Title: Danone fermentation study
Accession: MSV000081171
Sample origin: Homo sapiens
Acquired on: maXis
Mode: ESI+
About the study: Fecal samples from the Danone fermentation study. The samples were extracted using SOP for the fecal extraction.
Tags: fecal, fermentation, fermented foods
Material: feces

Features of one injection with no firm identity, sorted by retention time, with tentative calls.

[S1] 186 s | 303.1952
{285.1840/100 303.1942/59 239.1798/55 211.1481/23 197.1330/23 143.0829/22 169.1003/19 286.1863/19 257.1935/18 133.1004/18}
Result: Ion formula C19H27O3+; adduct and structure open.

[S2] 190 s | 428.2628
{133.0849/100(C6H13O3+) 177.1109/57(C8H17O4+) 89.0584/43(C4H9O2+) 155.0990/18 221.1348/17 80.0532/14 124.0797/13 243.1516/9 199.1204/8 285.0700/8}
Result: Ion formula probably C22H38NO7+. A better scan would help confirm this. Confidence 0.81.

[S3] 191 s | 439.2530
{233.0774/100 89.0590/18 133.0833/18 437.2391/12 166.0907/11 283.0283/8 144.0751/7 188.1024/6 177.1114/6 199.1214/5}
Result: By mass alone: 144.0751 C5H10N3O2+, 89.0590 C4H9O2+. Often a marker: 89.0590 (polyethylene glycol unit); isomers are possible. No formula scored well. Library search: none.

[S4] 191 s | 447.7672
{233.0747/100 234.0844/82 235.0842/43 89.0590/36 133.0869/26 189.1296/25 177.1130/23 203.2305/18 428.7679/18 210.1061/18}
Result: By mass alone: 89.0590 C4H9O2+. Often a marker: 89.0590 (polyethylene glycol unit); isomers are possible. No formula scored well. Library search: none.

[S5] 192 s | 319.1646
{166.0856/100(C9H12NO2+) 148.0755/76(C9H10NO+) 194.0797/73(C10H12NO3+) 319.1646/71(precursor) 301.1551/69 273.1616/21 291.1709/20 302.1577/12 274.1671/11(C16H22N2O2+•) 231.1477/10(C14H19N2O+ (loss of C3H4O3))}
Result: Ion C17H23N2O4+, likely [M+H]+ of C17H22N2O4; structure open. A better scan would help confirm this. Confidence 0.83.

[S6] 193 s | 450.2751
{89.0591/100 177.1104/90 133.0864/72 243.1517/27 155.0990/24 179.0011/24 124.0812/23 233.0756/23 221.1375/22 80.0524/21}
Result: Ion formula probably C27H36N3O3+.

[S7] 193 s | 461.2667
{133.0850/100 251.1621/60(C15H23O3+) 177.1100/52 89.0577/47 188.1024/44 233.0754/24(C8H13N2O6+) 254.1404/23(C16H18N2O+•) 155.1026/22 90.0588/19 461.2659/18(precursor)}
Result: Ion formula probably C25H37N2O6+. A better scan would help confirm this. Confidence 0.73.

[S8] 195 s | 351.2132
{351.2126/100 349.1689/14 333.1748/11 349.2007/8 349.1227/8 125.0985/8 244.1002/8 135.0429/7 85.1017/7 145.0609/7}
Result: Ion formula probably C18H32NaO5+. The call may need more than this one scan.

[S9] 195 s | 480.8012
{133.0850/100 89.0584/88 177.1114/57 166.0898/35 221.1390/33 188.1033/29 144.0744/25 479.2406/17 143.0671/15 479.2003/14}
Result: By mass alone: 133.0850 C6H13O3+, 89.0584 C4H9O2+. Often a marker: 133.0850 (polyethylene glycol unit), 89.0584 (polyethylene glycol unit); isomers are possible. No formula scored well. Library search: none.

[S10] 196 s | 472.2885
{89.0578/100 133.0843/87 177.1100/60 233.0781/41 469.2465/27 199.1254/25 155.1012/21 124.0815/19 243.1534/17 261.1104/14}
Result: Ion formula C24H42NO8+; adduct and structure open. A better scan would help confirm this. Much of the strong signal is not assigned to this ion.

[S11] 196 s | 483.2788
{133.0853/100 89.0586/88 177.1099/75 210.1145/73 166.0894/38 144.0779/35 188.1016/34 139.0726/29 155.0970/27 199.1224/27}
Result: By mass alone: 133.0853 C6H13O3+, 89.0586 C4H9O2+. Often a marker: 133.0853 (polyethylene glycol unit), 89.0586 (polyethylene glycol unit); isomers are possible. No formula scored well. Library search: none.

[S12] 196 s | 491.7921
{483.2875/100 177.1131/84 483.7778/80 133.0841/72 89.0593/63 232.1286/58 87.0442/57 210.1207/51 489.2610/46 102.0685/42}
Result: By mass alone: 89.0593 C4H9O2+, 87.0442 C4H7O2+. Often a marker: 89.0593 (polyethylene glycol unit); isomers are possible. No formula scored well. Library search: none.

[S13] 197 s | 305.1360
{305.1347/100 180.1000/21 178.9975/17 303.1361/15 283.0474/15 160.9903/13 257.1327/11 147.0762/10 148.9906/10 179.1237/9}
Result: Ion formula probably C15H22NaO5+. A better scan would help confirm this.

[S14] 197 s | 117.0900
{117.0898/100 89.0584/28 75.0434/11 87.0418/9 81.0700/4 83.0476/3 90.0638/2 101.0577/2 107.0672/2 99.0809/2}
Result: Mass differences fit C2H4 to 89.0584, C3H6 to 75.0434. By mass alone: 89.0584 C4H9O2+, 75.0434 C3H7O2+. Often a marker: 89.0584 (polyethylene glycol unit); isomers are possible. No formula scored well. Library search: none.

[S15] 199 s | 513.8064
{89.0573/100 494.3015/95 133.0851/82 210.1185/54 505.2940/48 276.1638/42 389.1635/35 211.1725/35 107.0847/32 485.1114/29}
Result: By mass alone: 133.0851 C6H13O3+, 107.0847 C8H11+. Often a marker: 133.0851 (polyethylene glycol unit); isomers are possible. No formula scored well. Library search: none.

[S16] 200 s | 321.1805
{321.1779/100(precursor) 168.0997/94 303.1682/89(C17H23N2O3+ (loss of H2O)) 196.0983/63 293.1839/51(C16H25N2O3+ (loss of CO)) 150.0906/44(C9H12NO+) 136.0740/40(C8H10NO+) 178.0840/34(C10H12NO2+) 126.0895/29 275.1734/27(C16H23N2O2+ (loss of CH2O2))}
Result: Ion C17H25N2O4+, likely [M+H]+ of C17H24N2O4; structure open. A better scan would help confirm this. Confidence 0.76.

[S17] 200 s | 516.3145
{133.0859/100(C6H13O3+) 177.1115/69(C8H17O4+) 89.0579/39 221.1394/38(C13H19NO2+•) 80.0517/26 199.1259/24 146.0920/17 124.0767/17 265.1669/16 155.0990/16}
Result: Ion formula probably C26H46NO9+. A better scan would help confirm this. Confidence 0.86.

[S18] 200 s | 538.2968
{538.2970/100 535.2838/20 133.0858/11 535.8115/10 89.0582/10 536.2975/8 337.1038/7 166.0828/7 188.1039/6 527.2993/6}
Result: Ion formula probably C26H45NNaO9+. This ion alone may not settle the call.

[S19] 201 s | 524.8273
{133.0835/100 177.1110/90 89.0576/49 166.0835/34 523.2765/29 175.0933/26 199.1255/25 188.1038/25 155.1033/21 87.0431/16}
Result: By mass alone: 87.0431 C4H7O2+. No formula scored well. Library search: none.

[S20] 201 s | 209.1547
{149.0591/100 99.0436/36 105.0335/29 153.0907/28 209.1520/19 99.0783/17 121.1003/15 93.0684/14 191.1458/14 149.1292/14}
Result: Ion formula C13H21O2+; adduct and structure open. A better scan would help confirm this.

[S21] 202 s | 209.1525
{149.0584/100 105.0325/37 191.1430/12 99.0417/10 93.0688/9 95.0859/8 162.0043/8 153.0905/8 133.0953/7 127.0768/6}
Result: Ion formula probably C13H21O2+. Much of the strong signal is not assigned to this ion.

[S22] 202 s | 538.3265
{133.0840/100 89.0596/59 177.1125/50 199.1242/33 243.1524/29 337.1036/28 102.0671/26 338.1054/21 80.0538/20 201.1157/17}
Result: By mass alone: 89.0596 C4H9O2+. Often a marker: 89.0596 (polyethylene glycol unit); isomers are possible. No formula scored well. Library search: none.

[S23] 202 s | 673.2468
{181.0487/100(C9H9O4+) 199.0612/18 337.1015/12(C18H18NaO5+) 149.0576/11 241.0680/11(C11H13O6+) 358.1497/11(C22H23NaO3+•) 182.0572/11 415.2352/10 163.0711/9(C8H12NaO2+) 365.1335/8(C20H22NaO5+)}
Result: Ion formula probably C32H42NaO14+. Confidence 0.88.

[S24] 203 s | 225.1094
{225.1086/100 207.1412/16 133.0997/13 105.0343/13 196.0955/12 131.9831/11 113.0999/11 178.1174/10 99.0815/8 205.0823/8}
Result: Ion formula C10H18NaO4+; adduct and structure open. This ion alone may not settle the call.

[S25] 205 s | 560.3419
{337.1020/100 133.0858/93(C6H13O3+) 89.0584/86(C4H9O2+) 177.1114/67(C8H17O4+) 155.0997/64 221.1358/40(C10H21O5+) 80.0549/30 124.0809/29 249.1468/29(C15H21O3+) 265.1646/28(C15H23NO3+•)}
Result: Ion formula probably C28H50NO10+. Confidence 0.59.

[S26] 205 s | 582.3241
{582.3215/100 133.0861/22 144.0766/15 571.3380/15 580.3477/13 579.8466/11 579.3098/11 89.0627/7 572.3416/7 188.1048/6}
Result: Ion formula probably C28H49NNaO10+. This ion alone may not settle the call.

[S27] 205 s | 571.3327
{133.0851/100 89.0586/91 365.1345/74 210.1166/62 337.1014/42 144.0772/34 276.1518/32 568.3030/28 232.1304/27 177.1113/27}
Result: By mass alone: 133.0851 C6H13O3+, 89.0586 C4H9O2+. Often a marker: 133.0851 (polyethylene glycol unit), 89.0586 (polyethylene glycol unit); isomers are possible. No formula scored well. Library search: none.

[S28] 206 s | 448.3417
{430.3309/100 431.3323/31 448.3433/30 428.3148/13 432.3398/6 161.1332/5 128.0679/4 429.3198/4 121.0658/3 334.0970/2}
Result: Ion formula C27H46NO4+; adduct and structure open. A better scan would help confirm this.

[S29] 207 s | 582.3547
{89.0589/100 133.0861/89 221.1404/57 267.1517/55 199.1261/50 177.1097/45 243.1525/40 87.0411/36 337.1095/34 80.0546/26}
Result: By mass alone: 89.0589 C4H9O2+. Often a marker: 89.0589 (polyethylene glycol unit); isomers are possible. No formula scored well. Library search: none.

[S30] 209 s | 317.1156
{149.0590/100(C9H9O2+) 150.0628/16 105.0325/10(C7H5O+) 315.1698/4 107.0506/3 151.0670/3 230.0676/2 299.1417/2 141.0909/1 255.0121/1}
Result: Ion C15H22ClO5+, likely [M+H]+ of C15H21ClO5; structure open. A better scan would help confirm this. Confidence 0.79.
Possible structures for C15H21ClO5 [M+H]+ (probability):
2-[2-[2-(2-chloroethoxy)ethoxy]ethoxy]ethyl benzoate, O=C(OCCOCCOCCOCCCl)c1ccccc1 (in silico), p=0.10
none of these, p=0.90
